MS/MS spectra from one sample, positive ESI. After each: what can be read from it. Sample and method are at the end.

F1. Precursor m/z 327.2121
5–25 %: [274.1855	255.1766	174.9916	207.1391	245.1878	299.2184	270.2481	135.1218	165.0481	157.0927	98.9848	133.1060	161.0960 [C11H13O+]	270.2322]
25–60 %: [309.2065 [C18H29O4+]	263.1992 [C17H27O2+]]
> 60 %: [291.1957 [C18H27O3+]	273.1823]
Annotation: Best ion formula, uncertain: C18H31O5+. A better scan would help confirm this. Retention time: 1099 s.

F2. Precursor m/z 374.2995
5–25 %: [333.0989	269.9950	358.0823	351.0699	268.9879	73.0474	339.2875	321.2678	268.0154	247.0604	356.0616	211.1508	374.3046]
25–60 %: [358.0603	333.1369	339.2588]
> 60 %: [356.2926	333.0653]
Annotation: Best ion formula, uncertain: C24H40NO2+. A better scan would help confirm this. Much of the strong signal is not assigned to this ion. Retention time: 1102 s.

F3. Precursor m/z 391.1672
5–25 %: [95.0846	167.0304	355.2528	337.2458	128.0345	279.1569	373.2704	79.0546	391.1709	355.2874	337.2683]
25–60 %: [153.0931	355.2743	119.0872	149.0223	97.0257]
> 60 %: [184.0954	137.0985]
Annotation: Low-mass fragments fit 128.0345 C5H6NO3+, 79.0546 C6H7+. Retention time: 1108 s.

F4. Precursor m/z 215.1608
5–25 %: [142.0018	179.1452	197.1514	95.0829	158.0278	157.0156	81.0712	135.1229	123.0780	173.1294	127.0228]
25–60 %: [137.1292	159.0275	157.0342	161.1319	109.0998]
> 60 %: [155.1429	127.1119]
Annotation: Best ion formula, uncertain: C12H23O3+. A better scan would help confirm this. Retention time: 1095 s.

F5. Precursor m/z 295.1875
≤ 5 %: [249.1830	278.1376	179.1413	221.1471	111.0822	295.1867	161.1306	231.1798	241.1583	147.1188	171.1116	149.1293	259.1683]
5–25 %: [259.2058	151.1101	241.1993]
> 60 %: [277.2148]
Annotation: Best ion formula, uncertain: C17H27O4+. A better scan would help confirm this. Much of the strong signal is not assigned to this ion. Retention time: 1084 s.

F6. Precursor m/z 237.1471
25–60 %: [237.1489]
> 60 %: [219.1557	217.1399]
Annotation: Ion formula C14H21O3+; adduct and structure open. Another ion of the same compound would help confirm this. Much of the strong signal is not assigned to this ion. Retention time: 1092 s.

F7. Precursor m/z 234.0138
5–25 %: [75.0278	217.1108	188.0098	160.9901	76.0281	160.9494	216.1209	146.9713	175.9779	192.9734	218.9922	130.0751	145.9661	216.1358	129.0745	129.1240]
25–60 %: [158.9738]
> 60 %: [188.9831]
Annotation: Likely inorganic or metal-containing ion. Retention time: 1099 s.

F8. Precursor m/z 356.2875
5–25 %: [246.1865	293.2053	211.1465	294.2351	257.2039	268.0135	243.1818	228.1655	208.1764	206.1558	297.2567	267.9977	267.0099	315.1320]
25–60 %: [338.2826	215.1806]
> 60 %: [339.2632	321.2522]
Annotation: Losses from the precursor: NH3 to 339.2632, H2O + NH3 to 321.2522. Retention time: 1102 s.

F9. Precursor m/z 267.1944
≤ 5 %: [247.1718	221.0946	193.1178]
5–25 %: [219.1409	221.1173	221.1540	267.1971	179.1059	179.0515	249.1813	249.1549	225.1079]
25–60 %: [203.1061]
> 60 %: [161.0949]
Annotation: Best ion formula, uncertain: C16H27O3+. The call may need more than this one scan. Much of the strong signal is not assigned to this ion. Retention time: 1104 s.

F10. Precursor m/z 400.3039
≤ 5 %: [113.0993	209.1559	177.1609]
5–25 %: [261.2188	104.0718	282.2009	243.2175	298.1924	270.2079	165.1303	284.2224 [C16H30NO3+]]
25–60 %: [364.2848 [C22H38NO3+]	86.0607 [C4H8NO+]]
> 60 %: [382.2961 [C22H40NO4+]	279.2344]
Annotation: Likely formula C22H41NO5 ([M+H]+, ion C22H42NO5+). Retention time: 1080 s.

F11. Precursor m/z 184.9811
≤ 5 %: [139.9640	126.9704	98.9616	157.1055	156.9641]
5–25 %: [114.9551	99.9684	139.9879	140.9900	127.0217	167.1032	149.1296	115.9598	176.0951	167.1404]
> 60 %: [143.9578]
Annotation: Likely inorganic or metal-containing ion. Retention time: 1100 s.

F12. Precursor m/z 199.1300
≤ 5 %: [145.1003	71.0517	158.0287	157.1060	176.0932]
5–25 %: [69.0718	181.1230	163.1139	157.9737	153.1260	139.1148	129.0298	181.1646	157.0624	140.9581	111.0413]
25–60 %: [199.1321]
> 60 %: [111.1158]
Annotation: Tentative formulas, best first: C11H19O3+, score 0.65. If C11H19O3+: assigned ions: 181.1230 C11H17O2+, 145.1003 C11H13+, 111.1158 C8H15+. Retention time: 1109 s.

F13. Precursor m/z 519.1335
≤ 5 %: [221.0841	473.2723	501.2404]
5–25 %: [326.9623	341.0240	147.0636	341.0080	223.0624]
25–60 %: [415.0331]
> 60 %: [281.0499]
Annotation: Likely siloxane background ion. Retention time: 1079 s.

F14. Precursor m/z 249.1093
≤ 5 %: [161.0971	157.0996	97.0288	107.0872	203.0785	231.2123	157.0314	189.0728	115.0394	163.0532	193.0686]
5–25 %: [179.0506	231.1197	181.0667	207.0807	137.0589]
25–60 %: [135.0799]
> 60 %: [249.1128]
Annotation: Best ion formula, uncertain: C14H17O4+. A better scan would help confirm this. Retention time: 1082 s.

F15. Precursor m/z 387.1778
≤ 5 %: [369.2337]
5–25 %: [387.1781 [C22H27O6+ (precursor)]	369.1571	121.0643 [C8H9O+]]
> 60 %: [105.0701 [C8H9+]]
Annotation: Likely formula C22H26O6 ([M+H]+, ion C22H27O6+). Retention time: 1074 s.
Candidates for C22H26O6 [M+H]+, with the chance of each: 51% Cc1ccc(C2OC3COC(c4ccc(C)cc4)OC3C(C(O)CO)O2)cc1 | 5% Cc1ccc(C2OCC(C3OC(c4ccc(C)cc4)OC3C(O)CO)O2)cc1 | 4% Cc1ccc(C2OCC(C(O)C(O)C3COC(c4ccc(C)cc4)O3)O2)cc1 | 40% not listed

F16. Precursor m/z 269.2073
5–25 %: [215.1792 [C16H23+]	207.0348	251.0977	135.1163 [C10H15+]	157.0885	223.0609	149.1289	173.1356	133.0990	99.0822	195.1016	131.0840]
25–60 %: [251.0804	233.1895 [C16H25O+]	205.1945 [C15H25+]	223.0840]
> 60 %: [251.2002 [C16H27O2+]	269.2087 [C16H29O3+ (precursor)]]
Annotation: Likely formula C16H28O3 ([M+H]+, ion C16H29O3+). A better scan would help confirm this. Retention time: 1089 s.

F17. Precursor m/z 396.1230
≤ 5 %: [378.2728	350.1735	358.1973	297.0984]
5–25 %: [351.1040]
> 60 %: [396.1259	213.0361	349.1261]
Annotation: Tentative formulas, best first: C22H22NO4S+, score 0.50; C16H23NNaO9+, score 0.16. Losses from the precursor: CH3NO to 351.1040. Retention time: 1108 s.

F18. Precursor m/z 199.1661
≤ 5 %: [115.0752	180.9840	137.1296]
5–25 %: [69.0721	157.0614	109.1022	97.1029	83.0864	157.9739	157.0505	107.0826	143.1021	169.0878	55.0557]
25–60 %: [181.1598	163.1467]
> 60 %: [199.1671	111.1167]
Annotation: Losses from the precursor: 2 H2O to 163.1467. Retention time: 1083 s.

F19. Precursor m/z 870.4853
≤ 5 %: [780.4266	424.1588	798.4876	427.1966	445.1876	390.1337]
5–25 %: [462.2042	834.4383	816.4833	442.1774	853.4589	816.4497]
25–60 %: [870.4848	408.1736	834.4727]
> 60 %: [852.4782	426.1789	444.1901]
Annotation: Losses from the precursor: H2O to 852.4782, 2 H2O to 834.4727. Retention time: 1063 s.

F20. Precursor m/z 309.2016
≤ 5 %: [123.0792 [C8H11O+]	151.1112 [C10H15O+]	171.1024 [C9H15O3+]	207.1422]
5–25 %: [221.1532 [C14H21O2+]	255.1789	193.1226 [C12H17O2+]	245.1859	163.1126	233.1421	263.1368	267.2109	175.1077	219.1374 [C14H19O2+]	249.1958]
25–60 %: [273.1808]
> 60 %: [291.1940 [C18H27O3+]	309.2058 [C18H29O4+ (precursor)]]
Annotation: Best ion formula, uncertain: C18H29O4+. A better scan would help confirm this. Retention time: 1091 s.

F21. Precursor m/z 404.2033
≤ 5 %: [263.0816	267.1462	387.2118]
5–25 %: [147.0613	129.0515	119.0506	281.1051	145.0469	69.0353]
25–60 %: [267.1216 [C14H19O5+]]
> 60 %: [105.0693 [C8H9+]	121.0644 [C8H9O+]	387.1760]
Annotation: Best ion formula, uncertain: C22H30NO6+. Another ion of the same compound would help confirm this. Retention time: 1095 s.

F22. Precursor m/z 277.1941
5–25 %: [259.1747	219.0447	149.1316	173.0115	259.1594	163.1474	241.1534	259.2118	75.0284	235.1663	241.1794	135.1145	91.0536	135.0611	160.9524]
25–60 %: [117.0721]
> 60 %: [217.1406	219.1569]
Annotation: Low-mass fragments fit 91.0536 C7H7+. Retention time: 1095 s.

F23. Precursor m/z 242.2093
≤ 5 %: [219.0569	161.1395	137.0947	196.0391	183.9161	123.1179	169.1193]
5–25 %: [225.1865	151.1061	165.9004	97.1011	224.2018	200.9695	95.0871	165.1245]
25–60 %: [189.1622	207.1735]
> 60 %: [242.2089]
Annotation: Losses from the precursor: H2O + NH3 to 207.1735. Retention time: 1103 s.

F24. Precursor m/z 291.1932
≤ 5 %: [245.1302	147.1200	255.1720	235.1388	193.1210 [C12H17O2+]	133.1004 [C10H13+]]
5–25 %: [245.1888 [C17H25O+]	141.0308	177.0896 [C11H13O2+]	123.0850	245.1459	189.1268 [C13H17O+]	163.1120 [C11H15O+]	161.0944	255.2200	157.0346]
> 60 %: [291.1960 [C18H27O3+ (precursor)]	273.1841 [C18H25O2+]]
Annotation: Likely formula C18H26O3 ([M+H]+, ion C18H27O3+). Retention time: 1088 s.
Candidates for C18H26O3 [M+H]+, with the chance of each: 8% oxabolone, CC12CCC3C4CCC(=O)C(O)=C4CCC3C1CCC2O | 6% CC12CCC(=O)CC1CCC1(C)C2=CCCC12OCCO2 | 5% CCC=CCC1C(=O)C=CC1=CCCCCCCC(=O)O | 81% not listed

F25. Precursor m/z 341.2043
≤ 5 %: [155.1574	277.2219	300.1010	305.1689	313.2166]
5–25 %: [341.2088 [C17H29N2O5+ (precursor)]	323.1927	86.0970 [C5H12N+]	70.0665	254.0649	323.2549]
25–60 %: [198.1487 [C11H20NO2+]]
> 60 %: [116.0703 [C5H10NO2+]]
Annotation: Likely formula C17H28N2O5 ([M+H]+, ion C17H29N2O5+). A better scan would help confirm this. Retention time: 1058 s.

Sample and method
Sample origin: Aspergillus sydowii
MS platform: TripleTOF 5600
Study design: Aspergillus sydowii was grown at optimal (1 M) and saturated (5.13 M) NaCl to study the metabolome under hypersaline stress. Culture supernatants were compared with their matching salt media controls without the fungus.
This injection: strain: EXF-12860; time: 4 days; treatment: 5.13 M NaCl; material: culture supernatant; method: TripleTOF 5600+ positive, Phenyl-Hexyl nanoLC
Title: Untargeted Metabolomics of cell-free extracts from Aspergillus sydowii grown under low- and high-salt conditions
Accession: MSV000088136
